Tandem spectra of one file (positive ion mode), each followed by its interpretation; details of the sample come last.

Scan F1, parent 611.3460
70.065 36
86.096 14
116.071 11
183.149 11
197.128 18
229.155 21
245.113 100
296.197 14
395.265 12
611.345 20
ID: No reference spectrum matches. No confident formula. Fragments with one fitting formula: 116.071 C5H10NO2+, 86.096 C5H12N+, 70.065 C4H8N+. RT 6.8 min.

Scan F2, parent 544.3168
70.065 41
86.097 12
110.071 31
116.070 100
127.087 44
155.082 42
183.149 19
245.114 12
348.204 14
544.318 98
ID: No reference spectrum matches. No confident formula. Fragments with one fitting formula: 116.070 C5H10NO2+, 86.097 C5H12N+, 70.065 C4H8N+. RT 7.1 min.

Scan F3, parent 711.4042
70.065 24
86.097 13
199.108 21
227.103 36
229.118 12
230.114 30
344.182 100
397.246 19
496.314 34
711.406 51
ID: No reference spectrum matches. No confident formula. Fragments with one fitting formula: 86.097 C5H12N+, 70.065 C4H8N+. RT 7.0 min.

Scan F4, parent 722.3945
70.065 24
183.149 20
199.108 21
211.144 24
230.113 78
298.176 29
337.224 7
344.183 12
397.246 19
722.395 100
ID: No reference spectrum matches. No confident formula. Fragments with one fitting formula: 70.065 C4H8N+. RT 7.1 min.

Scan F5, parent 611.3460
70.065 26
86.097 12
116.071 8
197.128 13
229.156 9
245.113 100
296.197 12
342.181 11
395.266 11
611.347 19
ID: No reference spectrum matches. No confident formula. Fragments with one fitting formula: 116.071 C5H10NO2+, 86.097 C5H12N+, 70.065 C4H8N+. RT 6.8 min.

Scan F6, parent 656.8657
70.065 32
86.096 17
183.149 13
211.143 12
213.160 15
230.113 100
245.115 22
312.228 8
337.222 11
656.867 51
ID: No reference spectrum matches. No confident formula. Fragments with one fitting formula: 86.096 C5H12N+, 70.065 C4H8N+. RT 6.8 min.

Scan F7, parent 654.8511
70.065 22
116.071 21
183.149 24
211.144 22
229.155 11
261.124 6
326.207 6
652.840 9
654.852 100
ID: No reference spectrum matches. No confident formula. Fragments with one fitting formula: 116.071 C5H10NO2+, 70.065 C4H8N+. RT 7.1 min.

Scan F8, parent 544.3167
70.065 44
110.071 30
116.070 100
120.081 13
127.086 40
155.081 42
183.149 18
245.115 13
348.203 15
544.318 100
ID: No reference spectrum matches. No confident formula. Fragments with one fitting formula: 120.081 C8H10N+, 116.070 C5H10NO2+, 70.065 C4H8N+. RT 7.1 min.

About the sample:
Sample origin: Burkholderia multivorans
MS platform: impact II
Strain: CF2
Medium: LB
Treatment: untreated control
Time: 24 h
Extract: solid-phase extraction
Study: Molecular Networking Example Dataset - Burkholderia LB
Keywords: Burkholderia, ornibactin
